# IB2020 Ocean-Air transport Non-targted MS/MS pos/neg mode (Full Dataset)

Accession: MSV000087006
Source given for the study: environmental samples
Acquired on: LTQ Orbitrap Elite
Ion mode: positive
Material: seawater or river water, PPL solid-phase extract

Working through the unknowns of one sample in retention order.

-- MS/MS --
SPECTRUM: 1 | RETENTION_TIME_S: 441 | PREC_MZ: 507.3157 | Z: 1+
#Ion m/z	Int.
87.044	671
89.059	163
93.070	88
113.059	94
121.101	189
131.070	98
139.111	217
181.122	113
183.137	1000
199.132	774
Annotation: Fragments with one fitting formula: 139.111 C9H15O+, 121.101 C9H13+, 113.059 C6H9O2+, 89.059 C4H9O2+, 87.044 C4H7O2+. Candidate ion formulas, none certain: C25H47O10+ (score 0.80, explains 82%). Top candidate: [M+H]+ of C25H46O10. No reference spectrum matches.

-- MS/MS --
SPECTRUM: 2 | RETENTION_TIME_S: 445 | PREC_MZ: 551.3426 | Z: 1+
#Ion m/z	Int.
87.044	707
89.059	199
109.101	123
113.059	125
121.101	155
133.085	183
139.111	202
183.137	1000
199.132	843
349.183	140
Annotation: Fragments with one fitting formula: 139.111 C9H15O+, 121.101 C9H13+, 113.059 C6H9O2+, 89.059 C4H9O2+, 87.044 C4H7O2+. Candidate ion formulas, none certain: C27H51O11+ (score 0.74, explains 94%). Top candidate: [M+H]+ of C27H50O11. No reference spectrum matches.

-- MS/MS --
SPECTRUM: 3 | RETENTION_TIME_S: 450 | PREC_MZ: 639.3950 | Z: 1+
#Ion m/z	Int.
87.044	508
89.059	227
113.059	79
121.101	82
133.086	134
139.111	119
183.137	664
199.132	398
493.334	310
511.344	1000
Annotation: Precursor loses C6H10O4 to 493.334. Tentative composition C31H59O13+. This scan alone may not settle the call. Confidence 0.79.

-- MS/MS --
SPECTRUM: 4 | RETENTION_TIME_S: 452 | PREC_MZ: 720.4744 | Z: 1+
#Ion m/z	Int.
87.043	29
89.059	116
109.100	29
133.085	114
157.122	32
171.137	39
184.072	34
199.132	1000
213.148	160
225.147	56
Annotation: Fragment formulas: 213.148 C12H21O3+, 199.132 C11H19O3+, 89.059 C4H9O2+. Tentative composition C33H70NO15+. Confidence 0.50.

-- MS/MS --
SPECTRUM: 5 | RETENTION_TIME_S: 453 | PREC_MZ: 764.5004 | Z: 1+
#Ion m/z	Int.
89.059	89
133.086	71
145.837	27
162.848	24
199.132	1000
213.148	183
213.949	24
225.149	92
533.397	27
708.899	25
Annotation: Tentative composition C35H74NO16+. This scan alone may not settle the call. Confidence 0.67.

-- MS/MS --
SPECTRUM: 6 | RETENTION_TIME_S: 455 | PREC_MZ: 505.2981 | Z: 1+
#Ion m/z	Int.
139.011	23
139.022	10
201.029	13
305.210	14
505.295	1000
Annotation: Tentative composition C23H46NaO10+. Another ion of the same compound would help confirm this.

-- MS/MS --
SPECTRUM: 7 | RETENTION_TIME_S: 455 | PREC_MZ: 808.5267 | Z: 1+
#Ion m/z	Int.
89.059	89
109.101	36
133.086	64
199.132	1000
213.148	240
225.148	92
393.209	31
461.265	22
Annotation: Fragments with one fitting formula: 89.059 C4H9O2+. No confident formula. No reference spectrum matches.

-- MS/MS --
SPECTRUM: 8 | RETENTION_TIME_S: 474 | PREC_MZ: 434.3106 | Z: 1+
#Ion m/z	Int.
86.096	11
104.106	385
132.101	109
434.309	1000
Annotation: [M+H]+ of C22H43NO7; probably CCCCCCCCCCCC(=O)OCC(O)COC(OCC[N+](C)(C)C)C(=O)[O-] or a near isomer. This scan alone may not settle the call. Confidence 0.74.
Chance of each structure for C22H43NO7 [M+H]+: CCCCCCCCCCCC(=O)OCC(O)COC(OCC[N+](C)(C)C)C(=O)[O-], p=0.74 | something else, p=0.26

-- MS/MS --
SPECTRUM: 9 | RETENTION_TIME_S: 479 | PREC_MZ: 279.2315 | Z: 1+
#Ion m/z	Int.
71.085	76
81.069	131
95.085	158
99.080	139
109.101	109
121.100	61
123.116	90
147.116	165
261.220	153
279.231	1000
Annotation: Precursor loses H2O to 261.220. Composition C18H31O2+; not identified further. Class: Fatty Acyls. Confidence 1.00.

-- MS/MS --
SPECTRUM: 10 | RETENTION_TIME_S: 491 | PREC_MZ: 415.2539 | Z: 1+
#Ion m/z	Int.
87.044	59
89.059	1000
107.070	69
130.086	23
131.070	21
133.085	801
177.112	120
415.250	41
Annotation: [M+H]+ of C18H38O10; best candidate, uncertain: Nonaethylene glycol, OCCOCCOCCOCCOCCOCCOCCOCCOCCO. Class: Organooxygen compounds. Confidence 0.59.
Chance of each structure for C18H38O10 [M+H]+: Nonaethylene glycol, OCCOCCOCCOCCOCCOCCOCCOCCOCCO, p=0.59 | something else, p=0.41

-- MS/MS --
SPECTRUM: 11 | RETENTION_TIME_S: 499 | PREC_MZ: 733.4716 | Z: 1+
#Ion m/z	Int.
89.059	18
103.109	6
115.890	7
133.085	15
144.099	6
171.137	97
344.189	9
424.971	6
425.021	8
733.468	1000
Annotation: Fragments with one fitting formula: 171.137 C10H19O2+, 89.059 C4H9O2+. No confident formula. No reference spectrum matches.

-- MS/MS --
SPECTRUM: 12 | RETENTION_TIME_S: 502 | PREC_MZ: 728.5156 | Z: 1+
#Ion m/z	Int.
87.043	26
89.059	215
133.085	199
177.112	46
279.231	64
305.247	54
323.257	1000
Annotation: Tentative composition C36H74NO13+. This spectrum alone may not be enough to confirm it. Confidence 0.75.
Chance of each structure for C36H70O13 [M+NH4]+: CCCCCCCCCC(=O)OCCOCCOCCOCCOCCOCCOCCOCCOCCOCCOC(=O)CCCCC, p=0.10 | CCCCC(CC)C(=O)OCCOCCOCCOCCOCCOCCOCCOCCOCCOCCOC(=O)C(CC)CCCC, p=0.07 | CCCCCCCC(=O)OCCOCCOCCOCCOCCOCCOCCOCCOCCOCCOC(=O)C(CC)CCCC, p=0.04 | something else, p=0.79

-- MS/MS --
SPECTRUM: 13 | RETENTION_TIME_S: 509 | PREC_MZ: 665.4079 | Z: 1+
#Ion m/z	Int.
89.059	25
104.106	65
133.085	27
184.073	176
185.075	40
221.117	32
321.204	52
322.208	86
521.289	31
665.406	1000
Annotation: Fragments with one fitting formula: 104.106 C5H14NO+, 89.059 C4H9O2+. No confident formula. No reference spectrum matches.

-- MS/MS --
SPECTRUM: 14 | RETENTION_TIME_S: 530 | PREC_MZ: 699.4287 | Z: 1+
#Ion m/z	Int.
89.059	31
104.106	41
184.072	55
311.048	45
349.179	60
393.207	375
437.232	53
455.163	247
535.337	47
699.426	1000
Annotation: Fragments with one fitting formula: 104.106 C5H14NO+, 89.059 C4H9O2+. Candidate ion formulas, none certain: C42H56FN4O4+ (score 0.18, explains 81%). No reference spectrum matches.

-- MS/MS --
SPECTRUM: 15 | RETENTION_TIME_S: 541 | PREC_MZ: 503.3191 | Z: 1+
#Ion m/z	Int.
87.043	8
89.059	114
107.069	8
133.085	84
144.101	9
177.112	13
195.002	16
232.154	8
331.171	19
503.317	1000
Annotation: Fragments with one fitting formula: 144.101 C7H14NO2+, 107.069 C4H11O3+, 89.059 C4H9O2+, 87.043 C4H7O2+. No confident formula. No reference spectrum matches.

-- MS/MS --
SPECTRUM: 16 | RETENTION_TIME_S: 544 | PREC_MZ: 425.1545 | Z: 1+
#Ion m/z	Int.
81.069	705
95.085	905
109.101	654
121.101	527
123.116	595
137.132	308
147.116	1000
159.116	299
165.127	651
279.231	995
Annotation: Fragments with one fitting formula: 165.127 C11H17O+, 147.116 C11H15+, 109.101 C8H13+, 95.085 C7H11+, 81.069 C6H9+. No confident formula. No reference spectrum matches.

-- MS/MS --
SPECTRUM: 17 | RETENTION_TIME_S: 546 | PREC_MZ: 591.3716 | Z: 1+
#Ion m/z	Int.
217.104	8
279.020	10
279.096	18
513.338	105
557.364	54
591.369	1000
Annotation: [M+Na]+ of C28H56O11; best candidate, uncertain: CCCCCCCCCC(=O)OCCOCCOCCOCCOCCOCCOCCOCCOCCO. Another ion of the same compound would help confirm this. Confidence 0.55.

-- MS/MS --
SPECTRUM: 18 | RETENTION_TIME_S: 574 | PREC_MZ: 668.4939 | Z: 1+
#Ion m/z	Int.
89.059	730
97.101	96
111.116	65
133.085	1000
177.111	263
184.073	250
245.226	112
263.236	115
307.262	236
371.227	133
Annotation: Peaks explained: 307.262 C20H35O2+, 263.236 C18H31O+, 177.111 C8H17O4+, 89.059 C4H9O2+. C34H70NO11+; most likely C34H66O11 as [M+NH4]+. No structure assigned. Confidence 0.84.

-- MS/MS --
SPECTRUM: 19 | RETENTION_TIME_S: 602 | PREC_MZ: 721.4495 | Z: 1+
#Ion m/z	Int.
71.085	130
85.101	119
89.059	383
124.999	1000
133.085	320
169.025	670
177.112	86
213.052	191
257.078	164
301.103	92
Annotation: Fragments with one fitting formula: 89.059 C4H9O2+, 85.101 C6H13+, 71.085 C5H11+. Candidate ion formulas, none certain: C33H70O14P+ (score 0.15, explains 100%); C38H66NaO11+ (score 0.09, explains 97%). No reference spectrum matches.

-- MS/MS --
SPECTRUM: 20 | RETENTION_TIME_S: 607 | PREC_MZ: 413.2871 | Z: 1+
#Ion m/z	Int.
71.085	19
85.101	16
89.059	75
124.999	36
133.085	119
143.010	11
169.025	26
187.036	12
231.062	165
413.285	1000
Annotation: C21H42NaO6+; most likely C21H42O6 as [M+Na]+. No structure assigned. Another ion of the same compound would help confirm this. Confidence 0.74.

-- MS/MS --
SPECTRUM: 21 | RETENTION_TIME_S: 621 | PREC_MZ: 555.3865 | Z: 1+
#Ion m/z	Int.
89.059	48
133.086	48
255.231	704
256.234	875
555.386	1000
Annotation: Composition C29H56NaO8+; not identified further. Another ion of the same compound would help confirm this.

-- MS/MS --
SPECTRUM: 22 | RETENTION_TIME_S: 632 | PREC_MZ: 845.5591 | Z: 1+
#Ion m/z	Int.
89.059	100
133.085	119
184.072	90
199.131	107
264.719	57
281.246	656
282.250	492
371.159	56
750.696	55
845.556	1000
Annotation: Fragments with one fitting formula: 89.059 C4H9O2+. No confident formula. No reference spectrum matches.

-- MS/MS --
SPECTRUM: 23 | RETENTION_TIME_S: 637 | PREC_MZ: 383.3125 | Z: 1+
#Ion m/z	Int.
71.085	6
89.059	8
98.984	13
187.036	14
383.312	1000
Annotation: Composition C21H44NaO4+; not identified further. Another ion of the same compound would help confirm this.

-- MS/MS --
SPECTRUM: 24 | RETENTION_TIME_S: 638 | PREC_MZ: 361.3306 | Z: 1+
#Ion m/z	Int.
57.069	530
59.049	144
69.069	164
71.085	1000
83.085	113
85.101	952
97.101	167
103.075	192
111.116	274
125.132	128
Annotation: [M+H]+ of C21H44O4; a weak lead is 1-[1-(1-dodecoxypropan-2-yloxy)propan-2-yloxy]propan-2-ol, CCCCCCCCCCCCOCC(C)OCC(C)OCC(C)O or something close to it. Confidence 0.50.
Chance of each structure for C21H44O4 [M+H]+: 1-[1-(1-dodecoxypropan-2-yloxy)propan-2-yloxy]propan-2-ol, CCCCCCCCCCCCOCC(C)OCC(C)OCC(C)O, p=0.50 | 2-[2-(2-dodecoxypropoxy)propoxy]propan-1-ol, CCCCCCCCCCCCOC(C)COC(C)COC(C)CO, p=0.08 | something else, p=0.42

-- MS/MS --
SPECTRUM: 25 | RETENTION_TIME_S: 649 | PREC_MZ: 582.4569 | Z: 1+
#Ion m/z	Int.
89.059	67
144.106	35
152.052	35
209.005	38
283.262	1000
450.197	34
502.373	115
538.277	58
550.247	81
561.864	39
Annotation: [M+NH4]+ of C30H60O9; a weak lead is CCCCCCCCCCCCCCCC(=O)OCCOCCOCCOCCOCCOCCOCCO or something close to it. This scan alone may not settle the call. Confidence 0.66.
Chance of each structure for C30H60O9 [M+NH4]+: CCCCCCCCCCCCCCCC(=O)OCCOCCOCCOCCOCCOCCOCCO, p=0.66 | something else, p=0.34

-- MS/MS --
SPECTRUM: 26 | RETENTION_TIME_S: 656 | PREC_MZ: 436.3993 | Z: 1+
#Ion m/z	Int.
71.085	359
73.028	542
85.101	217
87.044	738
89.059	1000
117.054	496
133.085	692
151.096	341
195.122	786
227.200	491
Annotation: Tentative composition C24H54NO5+. Confidence 0.78.

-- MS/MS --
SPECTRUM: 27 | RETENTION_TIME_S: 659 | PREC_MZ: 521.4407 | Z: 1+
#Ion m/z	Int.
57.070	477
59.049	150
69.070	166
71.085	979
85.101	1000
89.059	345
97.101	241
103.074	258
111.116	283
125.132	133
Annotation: Main product ions: 85.101 C6H13+, 71.085 C5H11+, 57.070 C4H9+. C29H61O7+; most likely C29H60O7 as [M+H]+. No structure assigned. Confidence 0.77.
Chance of each structure for C29H60O7 [M+H]+: CCCCCCCCCCCCCOCC(C)OCC(C)OCC(C)OCC(C)OCCOCCO, p=0.09 | CCCCCCCCCCCCCCOCC(C)OCC(C)OCC(C)OCCOCCOCCO, p=0.06 | CCCCCCCCCCCCCCCOCC(C)OCC(C)OCCOCCOCCOCCO, p=0.05 | something else, p=0.80

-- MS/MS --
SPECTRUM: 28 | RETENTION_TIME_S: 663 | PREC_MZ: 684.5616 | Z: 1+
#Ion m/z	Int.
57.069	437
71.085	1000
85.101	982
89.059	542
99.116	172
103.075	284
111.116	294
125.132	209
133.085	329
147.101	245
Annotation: Fragments: 85.101 C6H13+, 71.085 C5H11+. C36H78NO10+; most likely C36H74O10 as [M+NH4]+. No structure assigned. Class: Organooxygen compounds. Confidence 0.98.
Chance of each structure for C36H74O10 [M+NH4]+: CCCCCCCCCCCCCCOCC(C)OCC(C)OCC(C)OCC(C)OCCOCCOCCOCCOCCO, p=0.09 | CCCCCCCCCCCCOCC(C)OCC(C)OCC(C)OCC(C)OCC(C)OCC(C)OCCOCCOCCO, p=0.09 | CCCCCCCCCCCCCCCCCCOCCOCCOCCOCCOCCOCCOCCOCCOCCO, p=0.05 | something else, p=0.77

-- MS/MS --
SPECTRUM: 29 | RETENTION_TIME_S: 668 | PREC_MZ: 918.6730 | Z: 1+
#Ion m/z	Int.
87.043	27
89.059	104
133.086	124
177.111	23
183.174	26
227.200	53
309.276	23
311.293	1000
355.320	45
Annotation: [M+NH4]+ of C46H92O16; a weak lead is CCCCCCCCCCCCCCCCCC(=O)OCCOCCOCCOCCOCCOCCOCCOCCOCCOCCOCCOCCOCCOCCO or something close to it. Confidence 0.69.
Chance of each structure for C46H92O16 [M+NH4]+: CCCCCCCCCCCCCCCCCC(=O)OCCOCCOCCOCCOCCOCCOCCOCCOCCOCCOCCOCCOCCOCCO, p=0.69 | something else, p=0.31

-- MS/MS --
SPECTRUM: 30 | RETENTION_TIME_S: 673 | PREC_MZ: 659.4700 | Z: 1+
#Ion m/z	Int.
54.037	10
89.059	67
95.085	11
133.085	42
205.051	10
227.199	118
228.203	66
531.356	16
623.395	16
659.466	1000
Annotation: [M+Na]+ of C34H68O10; a weak lead is CCCCCCCCCCCCCCCCCC(=O)OCCOCCOCCOCCOCCOCCOCCOCCO or something close to it. Class: Fatty Acyls. Another ion of the same compound would help confirm this. Confidence 0.68.

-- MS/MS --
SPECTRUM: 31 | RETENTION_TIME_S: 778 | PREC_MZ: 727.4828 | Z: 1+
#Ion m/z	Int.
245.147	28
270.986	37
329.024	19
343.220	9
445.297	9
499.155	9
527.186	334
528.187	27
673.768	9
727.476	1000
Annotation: Tentative composition C45H69NaO4P+. Another ion of the same compound would help confirm this.

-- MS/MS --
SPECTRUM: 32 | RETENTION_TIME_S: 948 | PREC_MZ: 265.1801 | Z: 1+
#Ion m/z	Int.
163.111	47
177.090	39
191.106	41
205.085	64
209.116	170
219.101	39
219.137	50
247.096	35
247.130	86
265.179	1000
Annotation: Precursor loses C2H6O to 219.137, C4H8 to 209.116. C16H25O3+; most likely C16H24O3 as [M+H]+. No structure assigned. Confidence 0.74.
